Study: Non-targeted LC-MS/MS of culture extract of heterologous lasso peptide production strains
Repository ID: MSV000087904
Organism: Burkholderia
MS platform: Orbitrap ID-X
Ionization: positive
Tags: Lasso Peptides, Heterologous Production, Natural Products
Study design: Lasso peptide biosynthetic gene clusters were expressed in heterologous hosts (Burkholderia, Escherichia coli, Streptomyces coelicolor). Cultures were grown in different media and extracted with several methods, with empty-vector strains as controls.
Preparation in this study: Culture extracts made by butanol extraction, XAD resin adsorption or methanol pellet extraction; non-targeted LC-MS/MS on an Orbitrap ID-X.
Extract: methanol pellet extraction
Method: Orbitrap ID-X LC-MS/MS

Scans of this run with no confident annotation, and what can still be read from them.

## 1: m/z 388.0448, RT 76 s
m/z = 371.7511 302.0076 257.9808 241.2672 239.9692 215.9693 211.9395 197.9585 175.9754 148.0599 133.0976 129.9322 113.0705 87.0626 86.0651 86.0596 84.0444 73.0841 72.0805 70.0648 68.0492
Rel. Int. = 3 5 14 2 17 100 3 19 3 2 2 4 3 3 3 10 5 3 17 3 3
By mass alone: 86.0596 C4H8NO+, 84.0444 C4H6NO+, 72.0805 C4H10N+. Formula: undetermined. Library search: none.

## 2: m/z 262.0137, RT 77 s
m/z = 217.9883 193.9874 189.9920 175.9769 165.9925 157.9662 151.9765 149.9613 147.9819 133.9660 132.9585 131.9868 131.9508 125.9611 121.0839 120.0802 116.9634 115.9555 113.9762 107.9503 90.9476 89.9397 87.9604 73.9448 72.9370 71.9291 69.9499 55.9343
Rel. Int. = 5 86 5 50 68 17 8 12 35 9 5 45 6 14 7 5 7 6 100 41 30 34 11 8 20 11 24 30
Reads as inorganic or metal-containing ion.

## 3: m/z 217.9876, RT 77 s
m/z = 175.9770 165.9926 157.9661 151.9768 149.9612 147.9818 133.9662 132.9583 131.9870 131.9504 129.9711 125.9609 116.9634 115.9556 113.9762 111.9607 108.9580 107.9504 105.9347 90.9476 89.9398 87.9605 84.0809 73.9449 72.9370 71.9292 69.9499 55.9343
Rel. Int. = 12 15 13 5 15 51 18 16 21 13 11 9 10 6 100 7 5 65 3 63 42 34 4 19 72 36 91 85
Reads as inorganic or metal-containing ion.

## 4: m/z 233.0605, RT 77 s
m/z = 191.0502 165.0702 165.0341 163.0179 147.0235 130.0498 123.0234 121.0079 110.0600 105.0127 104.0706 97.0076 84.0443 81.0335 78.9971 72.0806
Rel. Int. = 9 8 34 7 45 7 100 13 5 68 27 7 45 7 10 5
By mass alone: 130.0498 C5H8NO3+, 110.0600 C6H8NO+, 104.0706 C4H10NO2+, 84.0443 C4H6NO+, 81.0335 C5H5O+, 72.0806 C4H10N+. Possible markers: 84.0443 (glutamate or glutamine fragment). Formula: undetermined. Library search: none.

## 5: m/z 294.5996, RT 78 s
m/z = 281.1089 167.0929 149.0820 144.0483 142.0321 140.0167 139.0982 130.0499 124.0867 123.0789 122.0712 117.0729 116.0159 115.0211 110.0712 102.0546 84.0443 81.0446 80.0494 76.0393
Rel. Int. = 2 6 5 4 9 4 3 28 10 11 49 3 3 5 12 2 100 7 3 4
By mass alone: 84.0443 C4H6NO+, 81.0446 C4H5N2+. Possible markers: 84.0443 (glutamate or glutamine fragment). Formula: undetermined. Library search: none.

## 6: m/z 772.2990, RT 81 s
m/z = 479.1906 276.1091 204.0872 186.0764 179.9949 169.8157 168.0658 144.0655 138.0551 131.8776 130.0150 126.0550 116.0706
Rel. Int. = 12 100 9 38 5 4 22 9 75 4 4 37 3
Ion C30H50N3O20+, likely [M+H]+ of C30H49N3O20; structure open.
Peak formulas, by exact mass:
126.0550 C6H8NO2+
138.0551 C7H8NO2+
144.0655 C6H10NO3+
168.0658 C8H10NO3+
186.0764 C8H12NO4+
204.0872 C8H14NO5+
Chance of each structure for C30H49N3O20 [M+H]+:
CC(=O)NC1C(OC2C(CO)OC(O)C(NC(C)=O)C2OC(C)C(=O)O)OC(CO)C(OC2OC(CO)C(O)C(OC(C)C(=O)O)C2NC(C)=O)C1O, p=0.47
CC(=O)NC1C(OC2C(CO)OC(OC3C(CO)OC(O)C(NC(C)=O)C3OC(C)C(=O)O)C(NC(C)=O)C2OC(C)C(=O)O)OC(CO)C(O)C1O (in silico), p=0.04
other, p=0.49

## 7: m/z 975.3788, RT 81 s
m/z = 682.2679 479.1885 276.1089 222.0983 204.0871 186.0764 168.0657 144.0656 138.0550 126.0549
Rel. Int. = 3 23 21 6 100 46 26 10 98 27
Tentatively CC(=O)NC1C(O)OC(CO)C(OC2OC(CO)C(OC3OC(CO)C(OC4OC(CO)C(O)C(OC(C)C(=O)O)C4NC(C)=O)C(O)C3NC(C)=O)C(OC(C)C(=O)O)C2NC(C)=O)C1O or a related isomer (C38H62N4O25, [M+H]+).
Peak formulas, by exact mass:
126.0549 C6H8NO2+
138.0550 C7H8NO2+
144.0656 C6H10NO3+
168.0657 C8H10NO3+
186.0764 C8H12NO4+
204.0871 C8H14NO5+
479.1885 C19H31N2O12+
Chance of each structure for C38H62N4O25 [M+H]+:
CC(=O)NC1C(O)OC(CO)C(OC2OC(CO)C(OC3OC(CO)C(OC4OC(CO)C(O)C(OC(C)C(=O)O)C4NC(C)=O)C(O)C3NC(C)=O)C(OC(C)C(=O)O)C2NC(C)=O)C1O, p=0.31
opyranose, CC(=O)NC1C(OC2C(CO)OC(OC3C(CO)OC(OC4C(CO)OC(O)C(NC(C)=O)C4OC(C)C(=O)O)C(NC(C)=O)C3O)C(NC(C)=O)C2OC(C)C(=O)O)OC(CO)C(O)C1O, p=0.20
CC(=O)NC1C(O)OC(CO)C(OC2OC(CO)C(OC3OC(CO)C(OC4OC(CO)C(O)C(OC(=O)C(C)O)C4NC(C)=O)C(O)C3NC(C)=O)C(OC(=O)C(C)O)C2NC(C)=O)C1O, p=0.09
other, p=0.40

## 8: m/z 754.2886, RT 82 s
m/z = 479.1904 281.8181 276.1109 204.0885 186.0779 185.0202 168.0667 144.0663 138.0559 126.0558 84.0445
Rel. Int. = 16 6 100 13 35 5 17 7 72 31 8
Tentatively CC(=O)NC1C(OC2C(CO)OC(O)C(NC(C)=O)C2OC(C)C(=O)O)OC(CO)C(OC2OC(CO)C(O)C(OC(C)C(=O)O)C2NC(C)=O)C1O or a related isomer (C30H49N3O20, [M+H-H2O]+). Class: Organooxygen compounds.
Peak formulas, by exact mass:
84.0445 C4H6NO+
126.0558 C6H8NO2+
144.0663 C6H10NO3+
185.0202 C6H5N2O5+
186.0779 C11H10N2O+•
204.0885 C11H12N2O2+•
276.1109 C14H16N2O4+•
479.1904 C24H31O10+
Chance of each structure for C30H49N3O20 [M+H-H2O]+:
CC(=O)NC1C(OC2C(CO)OC(O)C(NC(C)=O)C2OC(C)C(=O)O)OC(CO)C(OC2OC(CO)C(O)C(OC(C)C(=O)O)C2NC(C)=O)C1O, p=0.12
other, p=0.88
